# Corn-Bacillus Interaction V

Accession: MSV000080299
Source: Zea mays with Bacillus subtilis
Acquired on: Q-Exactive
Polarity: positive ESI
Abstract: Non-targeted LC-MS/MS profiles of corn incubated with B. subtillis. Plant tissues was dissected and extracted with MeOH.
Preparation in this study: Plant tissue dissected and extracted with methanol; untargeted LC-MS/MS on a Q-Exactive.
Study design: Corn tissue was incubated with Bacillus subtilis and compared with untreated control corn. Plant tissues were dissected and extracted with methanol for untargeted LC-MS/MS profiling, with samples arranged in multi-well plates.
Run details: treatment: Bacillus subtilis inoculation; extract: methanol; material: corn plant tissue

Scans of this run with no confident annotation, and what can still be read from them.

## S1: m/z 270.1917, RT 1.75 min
266.9147 / 5
254.1683 / 10
253.1647 / 60 <C11H25O6+ (loss of NH3)>
253.1412 / 2
253.1114 / 6
251.1294 / 3
248.9047 / 5
220.9089 / 4
210.9249 / 5
192.9138 / 8
177.1145 / 8
174.9014 / 2
148.1064 / 2
147.1017 / 28 <C7H15O3+>
134.0910 / 5
133.0861 / 44 <C6H13O3+>
104.0800 / 6
103.0755 / 100 <C5H11O2+>
89.0598 / 65 <C4H9O2+>
84.9607 / 5
Call: [M+NH4]+ of C11H24O6, probably 2,5,8,11,14-Pentaoxahexadecan-16-ol, COCCOCCOCCOCCOCCO. Class: Organooxygen compounds. (p = 0.78).
Possible structures for C11H24O6 [M+NH4]+ (probability): 2,5,8,11,14-Pentaoxahexadecan-16-ol, COCCOCCOCCOCCOCCO (0.78); other (0.22)

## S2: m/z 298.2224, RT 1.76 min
283.1806 / 28
283.1201 / 8
281.1406 / 14
281.1059 / 8
265.1104 / 13
263.0950 / 15
253.1648 / 71 <C11H25O6+ (loss of C2H7N)>
250.9418 / 9
245.1182 / 9
239.0936 / 9
235.0974 / 17
232.9297 / 7
221.0838 / 9
217.0899 / 11
207.1046 / 8
203.0721 / 7
195.1254 / 30
177.1142 / 15
175.0782 / 9
147.1030 / 12
145.1026 / 8
133.0863 / 59 <C6H13O3+>
103.0754 / 45 <C5H11O2+>
99.0447 / 10 <C5H7O2+>
95.0501 / 8 <C6H7O+>
89.0599 / 100 <C4H9O2+>
86.0971 / 9
84.9605 / 9
Call: Tentative composition C13H32NO6+. This scan alone may not settle the call. (p = 0.69)

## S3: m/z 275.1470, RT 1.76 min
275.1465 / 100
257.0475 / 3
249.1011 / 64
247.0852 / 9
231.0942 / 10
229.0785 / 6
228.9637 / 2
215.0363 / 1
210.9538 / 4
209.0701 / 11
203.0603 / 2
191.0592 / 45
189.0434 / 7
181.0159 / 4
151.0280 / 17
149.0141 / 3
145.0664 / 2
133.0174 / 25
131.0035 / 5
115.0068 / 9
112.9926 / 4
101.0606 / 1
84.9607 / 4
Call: The ion is C11H24NaO6+. This ion alone may not settle the call. Some main peaks are unassigned, so the spectrum may be mixed.

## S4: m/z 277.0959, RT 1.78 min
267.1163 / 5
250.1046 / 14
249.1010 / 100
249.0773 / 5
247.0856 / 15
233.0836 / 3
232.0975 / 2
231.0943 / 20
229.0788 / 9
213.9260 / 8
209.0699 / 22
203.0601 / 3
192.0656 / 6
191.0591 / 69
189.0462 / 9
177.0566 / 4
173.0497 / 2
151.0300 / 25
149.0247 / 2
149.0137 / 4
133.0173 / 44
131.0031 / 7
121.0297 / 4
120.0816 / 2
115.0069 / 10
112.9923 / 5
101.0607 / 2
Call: Probably not a sample metabolite as such: calcium adduct ion, CaC11H20NO3Na+. (p = 0.52)

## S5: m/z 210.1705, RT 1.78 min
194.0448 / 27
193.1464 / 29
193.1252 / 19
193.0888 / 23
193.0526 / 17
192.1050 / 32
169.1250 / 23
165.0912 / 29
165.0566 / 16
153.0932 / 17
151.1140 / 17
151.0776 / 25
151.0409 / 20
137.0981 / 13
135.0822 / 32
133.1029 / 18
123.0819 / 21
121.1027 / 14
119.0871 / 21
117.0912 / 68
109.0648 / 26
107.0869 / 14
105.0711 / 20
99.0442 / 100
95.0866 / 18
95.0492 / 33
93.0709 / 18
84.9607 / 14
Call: Tentative composition C9H24NO4+. This ion alone may not settle the call. Some main peaks are unassigned, so the spectrum may be mixed.

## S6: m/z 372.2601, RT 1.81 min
372.2654 / 10
340.0788 / 2
336.9614 / 3
328.2045 / 16
327.2011 / 76 <C14H31O8+ (loss of C2H7N)>
322.9440 / 3
283.1785 / 4
274.1316 / 4
245.8452 / 2
239.2961 / 2
239.1524 / 3
221.1413 / 3
177.1126 / 18 <C8H17O4+>
158.9487 / 2
147.0456 / 3
140.0699 / 3
134.0910 / 8
133.0861 / 96 <C6H13O3+>
103.0400 / 9 <C4H7O3+>
95.9059 / 2
90.0639 / 4
89.0598 / 100 <C4H9O2+>
87.0450 / 3
Call: Likely formula C16H34O8 ([M+NH4]+, ion C16H38NO8+). Class: Organooxygen compounds. (p = 0.87).
Possible structures for C16H34O8 [M+NH4]+ (probability): CCOCCOCCOCCOCCOCCOCCOCCO (0.30); CCC(O)COCCOCCOCCOCCOCCOCCO (0.05); other (0.65)

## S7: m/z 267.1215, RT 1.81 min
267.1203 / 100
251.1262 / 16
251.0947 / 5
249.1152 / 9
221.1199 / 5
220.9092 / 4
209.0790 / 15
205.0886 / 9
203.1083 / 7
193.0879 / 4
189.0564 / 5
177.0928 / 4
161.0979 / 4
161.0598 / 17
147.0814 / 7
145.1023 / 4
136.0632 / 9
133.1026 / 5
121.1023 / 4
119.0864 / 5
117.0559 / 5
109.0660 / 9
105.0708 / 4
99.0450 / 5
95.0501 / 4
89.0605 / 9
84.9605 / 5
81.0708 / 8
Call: Tentative composition C12H20NaO5+. This ion alone may not settle the call.

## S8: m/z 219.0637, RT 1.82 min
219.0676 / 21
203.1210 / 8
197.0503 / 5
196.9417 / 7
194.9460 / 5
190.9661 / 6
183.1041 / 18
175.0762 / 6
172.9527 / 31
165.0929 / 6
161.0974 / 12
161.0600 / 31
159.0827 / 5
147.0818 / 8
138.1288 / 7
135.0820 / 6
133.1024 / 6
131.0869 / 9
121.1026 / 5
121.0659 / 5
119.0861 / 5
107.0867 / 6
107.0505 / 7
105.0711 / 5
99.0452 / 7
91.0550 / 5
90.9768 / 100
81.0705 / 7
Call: The ion is C10H12NaO4+. This ion alone may not settle the call. Some main peaks are unassigned, so the spectrum may be mixed.

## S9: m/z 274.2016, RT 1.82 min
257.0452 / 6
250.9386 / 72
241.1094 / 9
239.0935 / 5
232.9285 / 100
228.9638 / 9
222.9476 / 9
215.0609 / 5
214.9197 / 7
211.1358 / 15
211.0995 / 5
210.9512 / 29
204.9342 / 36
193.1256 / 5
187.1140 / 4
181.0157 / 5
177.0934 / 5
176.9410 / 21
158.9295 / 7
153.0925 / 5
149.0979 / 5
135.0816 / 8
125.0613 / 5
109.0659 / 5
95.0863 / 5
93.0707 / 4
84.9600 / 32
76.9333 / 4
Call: Reads as inorganic or metal-containing ion. (p = 0.80)

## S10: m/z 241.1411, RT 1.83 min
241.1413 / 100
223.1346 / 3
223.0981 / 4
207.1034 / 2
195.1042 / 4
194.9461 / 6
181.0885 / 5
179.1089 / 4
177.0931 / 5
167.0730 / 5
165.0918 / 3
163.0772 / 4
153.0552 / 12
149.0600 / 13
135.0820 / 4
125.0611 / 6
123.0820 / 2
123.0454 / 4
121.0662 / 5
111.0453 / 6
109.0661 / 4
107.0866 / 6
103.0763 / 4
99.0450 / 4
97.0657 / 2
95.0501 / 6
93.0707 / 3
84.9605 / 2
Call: Low-mass fragments fit 165.0918 C10H13O2+.

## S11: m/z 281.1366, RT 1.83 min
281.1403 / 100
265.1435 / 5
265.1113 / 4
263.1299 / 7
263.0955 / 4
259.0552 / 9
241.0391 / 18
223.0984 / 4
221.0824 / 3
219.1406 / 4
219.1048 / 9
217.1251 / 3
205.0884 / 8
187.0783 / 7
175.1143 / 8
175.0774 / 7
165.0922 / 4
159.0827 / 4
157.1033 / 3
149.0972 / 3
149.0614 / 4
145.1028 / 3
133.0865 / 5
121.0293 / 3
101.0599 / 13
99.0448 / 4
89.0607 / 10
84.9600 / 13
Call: Low-mass fragments fit 133.0865 C6H13O3+, 101.0599 C5H9O2+, 99.0448 C5H7O2+.

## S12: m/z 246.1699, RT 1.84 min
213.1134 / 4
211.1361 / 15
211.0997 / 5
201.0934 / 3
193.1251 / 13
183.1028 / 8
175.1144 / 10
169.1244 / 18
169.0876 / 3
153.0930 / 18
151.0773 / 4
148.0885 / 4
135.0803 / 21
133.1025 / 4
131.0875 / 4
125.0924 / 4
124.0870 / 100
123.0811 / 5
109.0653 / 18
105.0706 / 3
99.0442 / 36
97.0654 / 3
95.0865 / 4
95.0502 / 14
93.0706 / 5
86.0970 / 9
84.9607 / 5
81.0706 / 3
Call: Tentative composition C12H24NO4+. This scan alone may not settle the call.

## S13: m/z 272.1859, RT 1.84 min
272.1855 / 100 <C14H26NO4+ (precursor)>
266.9139 / 1
250.9391 / 11
248.9039 / 1
238.9198 / 1
232.9281 / 16
222.9477 / 2
220.9080 / 1
214.9205 / 1
211.1354 / 1
204.9334 / 5
193.0877 / 1
192.9131 / 2
186.9253 / 1
176.9404 / 2
169.0516 / 2
158.9300 / 2
153.0925 / 1
140.1434 / 7 <C9H18N+>
133.0508 / 1
124.1213 / 2
123.1169 / 23 <C9H15+>
115.0393 / 6 <C5H7O3+>
102.9712 / 1
95.0862 / 2 <C7H11+>
84.9599 / 6
84.0809 / 5 <C5H10N+>
81.0701 / 7 <C6H9+>
Call: Likely formula C14H25NO4 ([M+H]+, ion C14H26NO4+). (p = 0.73).
Possible structures for C14H25NO4 [M+H]+ (probability): CC1(C)CC(OC(=O)CCCC(=O)O)CC(C)(C)N1 (0.34); COC(=O)CCC(=O)OC1CC(C)(C)NC(C)(C)C1 (0.21); CC(CC(=O)OC1CC(C)(C)NC(C)(C)C1)C(=O)O (0.04); other (0.41)

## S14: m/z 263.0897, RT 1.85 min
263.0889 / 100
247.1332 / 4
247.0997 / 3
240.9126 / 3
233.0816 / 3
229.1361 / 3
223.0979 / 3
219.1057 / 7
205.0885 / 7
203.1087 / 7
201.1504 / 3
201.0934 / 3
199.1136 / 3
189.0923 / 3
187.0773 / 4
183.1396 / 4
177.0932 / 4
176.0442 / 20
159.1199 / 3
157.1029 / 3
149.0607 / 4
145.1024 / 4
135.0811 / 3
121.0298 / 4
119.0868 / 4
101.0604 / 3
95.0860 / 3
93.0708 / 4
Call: Low-mass fragments fit 135.0811 C9H11O+, 101.0604 C5H9O2+, 95.0860 C7H11+.

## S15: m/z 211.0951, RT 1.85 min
211.0943 / 40 <C9H16NaO4+ (precursor)>
195.1031 / 10
193.1251 / 12
193.0885 / 11
192.1053 / 13
175.1128 / 8
169.1227 / 26
165.0911 / 19
153.0909 / 26 <C9H13O2+ (loss of H3NaO2)>
151.1138 / 13
151.0775 / 13
151.0408 / 9
149.0981 / 12
147.0825 / 12
135.0805 / 31 <C9H11O+ (loss of H5NaO3)>
133.1014 / 16
123.0818 / 14
123.0433 / 27 <C7H7O2+ (loss of C2H9NaO2)>
121.1025 / 12
119.0872 / 10
109.0648 / 38 <C7H9O+>
107.0858 / 16 <C8H11+>
105.0709 / 9 <C8H9+>
99.0441 / 100 <C5H7O2+>
95.0864 / 14 <C7H11+>
95.0492 / 52 <C6H7O+>
93.0699 / 21 <C7H9+>
84.9606 / 11
Call: Tentative composition C9H16NaO4+. This scan alone may not settle the call. (p = 0.75)

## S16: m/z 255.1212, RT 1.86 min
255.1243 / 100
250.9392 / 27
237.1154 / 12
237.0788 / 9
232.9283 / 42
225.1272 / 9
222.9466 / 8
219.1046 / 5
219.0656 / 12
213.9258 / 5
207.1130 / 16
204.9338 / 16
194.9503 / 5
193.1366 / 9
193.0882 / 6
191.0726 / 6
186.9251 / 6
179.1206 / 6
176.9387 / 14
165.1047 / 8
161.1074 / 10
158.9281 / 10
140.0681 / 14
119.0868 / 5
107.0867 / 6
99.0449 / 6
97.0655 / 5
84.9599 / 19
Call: Low-mass fragments fit 161.1074 C10H13N2+, 99.0449 C5H7O2+, 97.0655 C6H9O+.

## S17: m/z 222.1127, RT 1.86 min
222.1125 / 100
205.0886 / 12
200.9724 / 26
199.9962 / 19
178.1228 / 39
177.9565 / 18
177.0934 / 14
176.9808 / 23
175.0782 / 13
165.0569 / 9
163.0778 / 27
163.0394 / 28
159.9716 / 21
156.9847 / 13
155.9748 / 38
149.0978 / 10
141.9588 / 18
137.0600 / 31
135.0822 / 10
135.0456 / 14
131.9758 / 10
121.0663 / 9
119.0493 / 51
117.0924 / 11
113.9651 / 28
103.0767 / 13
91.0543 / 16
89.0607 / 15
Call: The ion is C12H16NO3+.

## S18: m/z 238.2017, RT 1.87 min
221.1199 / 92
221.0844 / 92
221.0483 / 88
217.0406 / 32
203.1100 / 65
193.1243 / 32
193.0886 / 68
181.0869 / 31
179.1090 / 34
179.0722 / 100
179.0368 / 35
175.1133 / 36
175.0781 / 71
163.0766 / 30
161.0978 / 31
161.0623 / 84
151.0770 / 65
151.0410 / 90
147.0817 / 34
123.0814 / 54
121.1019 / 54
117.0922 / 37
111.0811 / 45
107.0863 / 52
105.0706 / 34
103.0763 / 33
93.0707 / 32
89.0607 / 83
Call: Unassigned.

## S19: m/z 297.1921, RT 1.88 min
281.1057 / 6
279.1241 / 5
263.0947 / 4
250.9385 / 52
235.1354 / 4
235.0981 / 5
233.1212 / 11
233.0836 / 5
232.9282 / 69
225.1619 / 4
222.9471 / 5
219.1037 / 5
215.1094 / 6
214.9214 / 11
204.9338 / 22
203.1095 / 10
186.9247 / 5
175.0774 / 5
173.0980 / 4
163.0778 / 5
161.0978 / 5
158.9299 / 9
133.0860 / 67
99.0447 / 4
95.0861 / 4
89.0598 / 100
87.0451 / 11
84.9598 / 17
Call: Likely formula C13H28O7 ([M+H]+, ion C13H29O7+).
